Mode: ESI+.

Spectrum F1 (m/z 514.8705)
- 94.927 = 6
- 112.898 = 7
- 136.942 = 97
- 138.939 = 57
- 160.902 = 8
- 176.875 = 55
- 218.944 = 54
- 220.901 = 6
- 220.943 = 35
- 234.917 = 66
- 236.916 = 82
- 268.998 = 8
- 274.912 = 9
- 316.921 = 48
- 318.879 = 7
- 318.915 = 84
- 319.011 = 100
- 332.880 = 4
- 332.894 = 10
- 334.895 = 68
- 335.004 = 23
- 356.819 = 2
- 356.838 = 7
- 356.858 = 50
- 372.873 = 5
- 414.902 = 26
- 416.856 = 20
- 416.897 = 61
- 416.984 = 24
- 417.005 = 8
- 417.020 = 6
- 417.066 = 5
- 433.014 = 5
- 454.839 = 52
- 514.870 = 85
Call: Likely inorganic or metal-containing ion. Estimated probability 0.80. It comes off at 27 s.

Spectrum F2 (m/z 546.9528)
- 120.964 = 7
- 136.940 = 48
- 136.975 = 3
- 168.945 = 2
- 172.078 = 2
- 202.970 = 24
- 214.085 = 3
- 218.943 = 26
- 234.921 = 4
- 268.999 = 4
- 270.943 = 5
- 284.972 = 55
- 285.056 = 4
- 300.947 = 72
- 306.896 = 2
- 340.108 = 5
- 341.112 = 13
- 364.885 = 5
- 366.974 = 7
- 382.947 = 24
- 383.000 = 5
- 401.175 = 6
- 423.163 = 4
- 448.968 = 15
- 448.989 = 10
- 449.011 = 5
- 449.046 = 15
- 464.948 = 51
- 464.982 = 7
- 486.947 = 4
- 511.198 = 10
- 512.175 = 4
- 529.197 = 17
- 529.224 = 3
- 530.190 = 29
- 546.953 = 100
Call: Likely inorganic or metal-containing ion. A better scan would help confirm this. Estimated probability 0.73. It comes off at 27 s.

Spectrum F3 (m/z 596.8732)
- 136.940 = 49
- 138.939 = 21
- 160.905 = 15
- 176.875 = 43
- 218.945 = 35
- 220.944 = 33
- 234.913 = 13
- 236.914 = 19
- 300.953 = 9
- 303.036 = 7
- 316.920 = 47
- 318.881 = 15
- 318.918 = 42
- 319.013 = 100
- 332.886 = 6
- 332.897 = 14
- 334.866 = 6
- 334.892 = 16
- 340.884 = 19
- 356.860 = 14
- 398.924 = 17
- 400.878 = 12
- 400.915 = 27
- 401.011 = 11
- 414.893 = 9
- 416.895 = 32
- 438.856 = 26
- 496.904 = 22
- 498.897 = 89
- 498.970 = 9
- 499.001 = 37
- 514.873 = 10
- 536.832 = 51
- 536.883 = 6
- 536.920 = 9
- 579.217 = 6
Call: Likely inorganic or metal-containing ion. Estimated probability 0.80. It comes off at 27 s.

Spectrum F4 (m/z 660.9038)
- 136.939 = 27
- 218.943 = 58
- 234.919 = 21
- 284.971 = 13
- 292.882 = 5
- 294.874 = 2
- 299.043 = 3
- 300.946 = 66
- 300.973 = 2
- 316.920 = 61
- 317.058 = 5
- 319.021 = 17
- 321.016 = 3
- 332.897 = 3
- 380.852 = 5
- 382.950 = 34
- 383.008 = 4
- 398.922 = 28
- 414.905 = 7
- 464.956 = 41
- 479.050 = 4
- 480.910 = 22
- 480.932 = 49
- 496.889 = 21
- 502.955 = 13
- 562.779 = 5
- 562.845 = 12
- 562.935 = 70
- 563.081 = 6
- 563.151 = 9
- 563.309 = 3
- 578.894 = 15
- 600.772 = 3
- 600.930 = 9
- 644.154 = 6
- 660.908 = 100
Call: Likely inorganic or metal-containing ion. Estimated probability 0.80. It comes off at 27 s.

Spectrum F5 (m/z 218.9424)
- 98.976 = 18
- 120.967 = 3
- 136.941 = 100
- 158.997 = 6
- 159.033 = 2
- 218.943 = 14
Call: Likely inorganic or metal-containing ion. Estimated probability 0.80. It comes off at 28 s.

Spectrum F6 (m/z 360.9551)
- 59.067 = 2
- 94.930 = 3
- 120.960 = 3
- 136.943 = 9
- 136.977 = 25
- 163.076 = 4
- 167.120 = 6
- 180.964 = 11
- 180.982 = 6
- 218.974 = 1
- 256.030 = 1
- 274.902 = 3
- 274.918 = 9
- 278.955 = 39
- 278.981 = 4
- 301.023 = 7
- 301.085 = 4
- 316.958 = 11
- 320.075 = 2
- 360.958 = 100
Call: Likely inorganic or metal-containing ion. Estimated probability 0.80. It comes off at 29 s.

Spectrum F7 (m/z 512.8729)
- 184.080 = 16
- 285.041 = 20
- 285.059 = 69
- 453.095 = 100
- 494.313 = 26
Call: Likely inorganic or metal-containing ion. A better scan would help confirm this. Estimated probability 0.77. It comes off at 29 s.

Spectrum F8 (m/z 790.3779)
- 105.070 = 6 <C8H9+>
- 121.064 = 3
- 267.122 = 8 <C14H19O5+>
- 387.179 = 100 <C22H27O6+>
- 404.205 = 59
- 790.375 = 16 <precursor>
Call: C44H56NO12+; most likely C22H26O6 as [2M+NH4]+. No structure assigned. This ion alone may not settle the call. Estimated probability 0.81. It comes off at 32 s.

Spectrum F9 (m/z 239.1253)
- 59.052 = 15
- 77.041 = 13
- 100.979 = 2
- 105.034 = 63 <C7H5O+>
- 116.970 = 3
- 163.076 = 100 <C10H11O2+>
- 179.112 = 3
- 194.191 = 4
- 197.044 = 3
- 222.186 = 17
- 239.127 = 14 <precursor>
Call: C13H19O4+; most likely C13H18O4 as [M+H]+. No structure assigned. A better scan would help confirm this. Estimated probability 0.74. It comes off at 33 s.
Chance of each structure for C13H18O4 [M+H]+: 0.13 1-(2-hydroxypropoxy)propan-2-yl benzoate, CC(O)COCC(C)OC(=O)c1ccccc1; 0.04 1-(1-hydroxypropan-2-yloxy)propan-2-yl benzoate, CC(CO)OCC(C)OC(=O)c1ccccc1; 0.83 none of these

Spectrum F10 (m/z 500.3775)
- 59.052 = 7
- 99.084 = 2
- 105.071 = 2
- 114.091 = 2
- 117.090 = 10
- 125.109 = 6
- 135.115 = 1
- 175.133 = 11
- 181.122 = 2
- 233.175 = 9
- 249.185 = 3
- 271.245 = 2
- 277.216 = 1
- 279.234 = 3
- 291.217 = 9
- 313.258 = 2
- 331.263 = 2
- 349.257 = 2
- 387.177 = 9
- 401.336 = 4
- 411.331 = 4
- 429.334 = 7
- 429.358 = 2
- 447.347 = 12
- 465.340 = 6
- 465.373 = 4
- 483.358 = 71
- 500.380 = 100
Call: Tentative composition C24H54NO9+. A better scan would help confirm this. It comes off at 34 s.

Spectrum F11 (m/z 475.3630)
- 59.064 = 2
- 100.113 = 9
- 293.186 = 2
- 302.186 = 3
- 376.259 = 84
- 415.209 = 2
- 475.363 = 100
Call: Fragments with one fitting formula: 100.113 C6H14N+. Tentative formulas, best first: C27H47N4O3+ (80% of fragment height). It comes off at 36 s.

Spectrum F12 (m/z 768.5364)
- 376.258 = 100
- 393.285 = 75
- 751.509 = 16 <C42H67N6O6+>
- 768.534 = 18 <precursor>
Call: Tentatively CC(C)(C)C(=O)Nc1cc(NC(=O)C(C)(C)C)cc(NC(=O)C(C)(C)C)c1 (C21H33N3O3, [2M+NH4]+). This ion alone may not settle the call. Estimated probability 0.51. It comes off at 37 s.

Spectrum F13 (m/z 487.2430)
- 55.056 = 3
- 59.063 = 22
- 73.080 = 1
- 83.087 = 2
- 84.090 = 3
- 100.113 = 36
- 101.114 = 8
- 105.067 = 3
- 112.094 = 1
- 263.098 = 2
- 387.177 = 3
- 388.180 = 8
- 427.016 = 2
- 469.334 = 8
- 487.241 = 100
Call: Fragments with one fitting formula: 100.113 C6H14N+, 83.087 C6H11+, 55.056 C4H7+. It comes off at 39 s.

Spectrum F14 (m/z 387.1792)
- 69.036 = 2
- 79.055 = 2
- 93.072 = 3
- 103.055 = 3
- 105.071 = 100 <C8H9+>
- 119.048 = 5 <C8H7O+>
- 121.066 = 15
- 129.055 = 3
- 147.064 = 2
- 175.017 = 7
- 267.125 = 9 <C14H19O5+>
- 281.098 = 2
- 331.131 = 18
- 369.166 = 2
- 387.183 = 98 <precursor>
Call: Tentatively Cc1ccc(C2OC3COC(c4ccc(C)cc4)OC3C(C(O)CO)O2)cc1 (C22H26O6, [M+H]+). Estimated probability 0.51. It comes off at 41 s.
Chance of each structure for C22H26O6 [M+H]+: 0.51 Cc1ccc(C2OC3COC(c4ccc(C)cc4)OC3C(C(O)CO)O2)cc1; 0.05 Cc1ccc(C2OCC(C(O)C(O)C3COC(c4ccc(C)cc4)O3)O2)cc1; 0.44 none of these

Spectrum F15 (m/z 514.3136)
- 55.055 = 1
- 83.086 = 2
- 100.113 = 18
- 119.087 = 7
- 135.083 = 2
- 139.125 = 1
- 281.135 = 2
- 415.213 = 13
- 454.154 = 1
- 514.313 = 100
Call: Fragments with one fitting formula: 100.113 C6H14N+, 83.086 C6H11+. It comes off at 42 s.

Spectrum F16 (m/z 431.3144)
- 97.066 = 2 <C6H9O+>
- 98.985 = 1
- 116.968 = 2
- 119.086 = 1
- 133.102 = 1
- 135.119 = 1
- 147.117 = 1
- 149.097 = 1 <C10H13O+>
- 159.117 = 1 <C12H15+>
- 171.117 = 1
- 173.134 = 1
- 175.111 = 1
- 175.147 = 1
- 177.127 = 4 <C12H17O+>
- 185.134 = 1
- 189.127 = 1
- 195.036 = 8
- 197.131 = 1
- 209.132 = 1
- 211.147 = 1
- 215.144 = 1 <C15H19O+>
- 229.157 = 1
- 237.084 = 8
- 237.184 = 1
- 253.193 = 1
- 269.190 = 4 <C19H25O+>
- 271.206 = 1
- 285.229 = 1
- 297.221 = 3 <C21H29O+>
- 317.248 = 1
- 367.298 = 8 <C26H39O+>
- 371.207 = 1
- 377.285 = 6 <C27H37O+>
- 395.294 = 28 <C27H39O2+>
- 413.304 = 15 <C27H41O3+>
- 431.316 = 100 <precursor>
Call: Tentatively CC(CCCC(C)C1CCC2C3C(O)CC4=CC(=O)CCC4(C)C3CCC12C)C(=O)O (C27H42O4, [M+H]+). Class: Steroids and steroid derivatives. Estimated probability 0.60. It comes off at 48 s.
Chance of each structure for C27H42O4 [M+H]+: 0.60 CC(CCCC(C)C1CCC2C3C(O)CC4=CC(=O)CCC4(C)C3CCC12C)C(=O)O; 0.05 CC(CCCC(C)C1(O)CCC2C3CCC4=CC(=O)CCC4(C)C3CCC21C)C(=O)O; 0.04 CC(CCCC(C)C1C(O)CC2C3CC=C4CC(=O)CCC4(C)C3CCC21C)C(=O)O; 0.31 none of these

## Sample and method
Organism or sample type: Homo sapiens
Study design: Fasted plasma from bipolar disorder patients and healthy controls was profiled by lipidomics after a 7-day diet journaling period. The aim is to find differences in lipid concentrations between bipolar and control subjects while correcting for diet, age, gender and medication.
Material: fasted plasma
Clinical group: healthy control
Method: positive mode QTOF
Study: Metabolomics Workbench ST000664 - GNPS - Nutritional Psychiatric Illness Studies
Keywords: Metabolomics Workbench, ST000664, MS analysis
